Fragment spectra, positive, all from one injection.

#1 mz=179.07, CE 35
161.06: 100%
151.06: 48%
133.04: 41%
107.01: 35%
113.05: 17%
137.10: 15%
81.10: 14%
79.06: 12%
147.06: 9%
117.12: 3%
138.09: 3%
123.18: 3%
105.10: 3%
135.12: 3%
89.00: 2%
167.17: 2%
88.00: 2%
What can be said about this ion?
Tentative composition C10H11O3+. This spectrum alone may not be enough to confirm it. Retention time: 8.3 min.

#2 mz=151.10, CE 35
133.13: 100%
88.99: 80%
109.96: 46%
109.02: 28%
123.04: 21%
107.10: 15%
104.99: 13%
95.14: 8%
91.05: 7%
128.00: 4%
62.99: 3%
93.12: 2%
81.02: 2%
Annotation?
Tentative composition C6H15O4+. This spectrum alone may not be enough to confirm it. Retention time: 9.2 min.

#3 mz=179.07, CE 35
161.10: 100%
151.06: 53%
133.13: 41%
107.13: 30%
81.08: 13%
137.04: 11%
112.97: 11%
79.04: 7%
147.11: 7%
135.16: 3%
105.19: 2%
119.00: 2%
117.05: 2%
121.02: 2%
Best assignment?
Tentative composition C10H11O3+. This spectrum alone may not be enough to confirm it. Retention time: 10.6 min.

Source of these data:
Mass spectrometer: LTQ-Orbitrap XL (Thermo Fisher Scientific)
Sample: a blank or control run
Study: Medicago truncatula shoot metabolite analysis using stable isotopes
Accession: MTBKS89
